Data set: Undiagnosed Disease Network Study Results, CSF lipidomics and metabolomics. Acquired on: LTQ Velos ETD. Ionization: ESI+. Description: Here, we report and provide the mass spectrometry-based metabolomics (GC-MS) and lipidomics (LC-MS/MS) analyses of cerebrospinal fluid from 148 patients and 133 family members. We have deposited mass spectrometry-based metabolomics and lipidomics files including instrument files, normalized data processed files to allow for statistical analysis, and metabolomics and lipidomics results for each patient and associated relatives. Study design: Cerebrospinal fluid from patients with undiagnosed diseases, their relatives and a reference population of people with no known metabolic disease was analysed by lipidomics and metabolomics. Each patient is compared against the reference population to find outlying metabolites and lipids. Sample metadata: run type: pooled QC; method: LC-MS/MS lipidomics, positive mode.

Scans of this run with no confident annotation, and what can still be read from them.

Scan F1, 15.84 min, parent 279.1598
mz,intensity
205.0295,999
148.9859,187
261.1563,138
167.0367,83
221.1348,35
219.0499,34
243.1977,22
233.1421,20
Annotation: Ion formula C16H23O4+; adduct and structure open. This scan alone may not settle the call. Much of the strong signal is not assigned to this ion.

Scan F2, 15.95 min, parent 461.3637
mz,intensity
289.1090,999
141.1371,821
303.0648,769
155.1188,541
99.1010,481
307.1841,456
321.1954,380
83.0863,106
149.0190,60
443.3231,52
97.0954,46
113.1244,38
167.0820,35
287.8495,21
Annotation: Ion formula C29H49O4+; adduct and structure open. This scan alone may not settle the call. Much of the strong signal is not assigned to this ion.

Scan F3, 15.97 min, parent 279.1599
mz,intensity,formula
149.0240,999,C8H5O3+
279.1572,185,C16H23O4+ precursor
219.1879,39,
137.0954,37,
123.0807,29,
191.1065,23,
261.2245,23,
95.0859,23,
109.0646,23,
109.8963,20,
Annotation: [M+H]+ of C16H22O4; a weak lead is Dibutyl phthalate, CCCCOC(=O)c1ccccc1C(=O)OCCCC or something close to it. Class: Benzene and substituted derivatives.
Candidates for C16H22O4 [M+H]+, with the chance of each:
  Dibutyl phthalate, CCCCOC(=O)c1ccccc1C(=O)OCCCC: 0.51
  Diisobutyl phthalate, CC(C)COC(=O)c1ccccc1C(=O)OCC(C)C: 0.07
  MEHP, CCCCC(CC)COC(=O)c1ccccc1C(=O)O: 0.05
  not listed: 0.37

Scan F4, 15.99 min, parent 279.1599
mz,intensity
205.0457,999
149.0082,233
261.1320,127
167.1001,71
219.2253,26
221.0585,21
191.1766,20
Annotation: Ion formula C16H23O4+; adduct and structure open. This scan alone may not settle the call. Much of the strong signal is not assigned to this ion.

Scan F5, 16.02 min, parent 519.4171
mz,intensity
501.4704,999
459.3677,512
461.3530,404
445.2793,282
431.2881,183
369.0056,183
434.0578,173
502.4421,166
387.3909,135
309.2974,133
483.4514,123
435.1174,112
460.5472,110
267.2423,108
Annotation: Tentative composition C31H55N2O4+. This scan alone may not settle the call.

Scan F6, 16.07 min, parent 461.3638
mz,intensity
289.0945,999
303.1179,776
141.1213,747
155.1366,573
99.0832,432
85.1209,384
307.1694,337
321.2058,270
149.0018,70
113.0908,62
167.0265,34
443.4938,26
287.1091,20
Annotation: Ion formula C29H49O4+; adduct and structure open. This scan alone may not settle the call. Much of the strong signal is not assigned to this ion.

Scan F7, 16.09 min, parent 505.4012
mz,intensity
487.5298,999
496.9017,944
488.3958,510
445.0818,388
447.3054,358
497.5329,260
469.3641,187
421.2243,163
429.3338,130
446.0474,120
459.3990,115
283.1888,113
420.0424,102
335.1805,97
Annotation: Tentative composition C30H53N2O4+. This scan alone may not settle the call.

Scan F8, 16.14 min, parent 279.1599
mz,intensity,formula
149.0240,999,C8H5O3+
279.1576,167,C16H23O4+ precursor
137.0971,51,C9H13O+
95.0855,44,C7H11+
123.0803,43,C8H11O+
109.1011,42,C8H13+
221.1171,35,
261.2193,32,
219.1870,31,
243.1368,26,
191.1091,23,
Annotation: [M+H]+ of C16H22O4; a weak lead is Dibutyl phthalate, CCCCOC(=O)c1ccccc1C(=O)OCCCC or something close to it.
Candidates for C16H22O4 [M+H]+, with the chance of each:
  Dibutyl phthalate, CCCCOC(=O)c1ccccc1C(=O)OCCCC: 0.51
  Diisobutyl phthalate, CC(C)COC(=O)c1ccccc1C(=O)OCC(C)C: 0.07
  MEHP, CCCCC(CC)COC(=O)c1ccccc1C(=O)O: 0.05
  not listed: 0.37

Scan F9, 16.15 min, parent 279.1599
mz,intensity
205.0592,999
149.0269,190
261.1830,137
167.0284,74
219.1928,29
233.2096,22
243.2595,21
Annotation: Ion formula C16H23O4+; adduct and structure open. This scan alone may not settle the call. Much of the strong signal is not assigned to this ion.

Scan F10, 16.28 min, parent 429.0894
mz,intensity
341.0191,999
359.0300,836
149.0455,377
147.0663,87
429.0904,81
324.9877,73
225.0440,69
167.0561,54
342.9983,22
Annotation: Likely siloxane background ion.

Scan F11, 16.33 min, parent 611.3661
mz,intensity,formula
499.2413,999,C32H36O3P+
555.3040,251,C36H44O3P+ (loss of C4H8)
443.1789,125,C28H28O3P+
Annotation: Tentative composition C40H52O3P+. Class: Benzene and substituted derivatives.
Candidates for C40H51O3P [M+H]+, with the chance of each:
  CC(C)(C)c1ccc(OP(Oc2ccc(-c3ccccc3)cc2)Oc2ccc(C(C)(C)C)cc2C(C)(C)C)c(C(C)(C)C)c1 (in silico): 0.10
  not listed: 0.90

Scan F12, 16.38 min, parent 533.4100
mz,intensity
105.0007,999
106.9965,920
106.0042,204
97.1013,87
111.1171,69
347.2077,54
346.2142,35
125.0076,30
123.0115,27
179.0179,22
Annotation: By mass alone: 111.1171 C8H15+, 97.1013 C7H13+.

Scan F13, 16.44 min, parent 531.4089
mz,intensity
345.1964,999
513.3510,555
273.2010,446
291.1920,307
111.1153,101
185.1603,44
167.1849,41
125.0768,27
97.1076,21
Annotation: Tentative composition C30H59O5S+. This scan alone may not settle the call. Much of the strong signal is not assigned to this ion.

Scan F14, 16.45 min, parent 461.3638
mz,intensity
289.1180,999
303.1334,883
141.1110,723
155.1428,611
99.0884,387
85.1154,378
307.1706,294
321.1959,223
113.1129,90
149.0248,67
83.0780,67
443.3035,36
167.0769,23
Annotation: Tentative composition C29H49O4+. This scan alone may not settle the call. Much of the strong signal is not assigned to this ion.

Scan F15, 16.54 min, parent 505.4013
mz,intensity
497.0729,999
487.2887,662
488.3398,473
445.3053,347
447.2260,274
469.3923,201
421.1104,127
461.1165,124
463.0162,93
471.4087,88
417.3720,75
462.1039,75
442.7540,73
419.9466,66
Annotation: Tentative composition C30H53N2O4+. This scan alone may not settle the call.
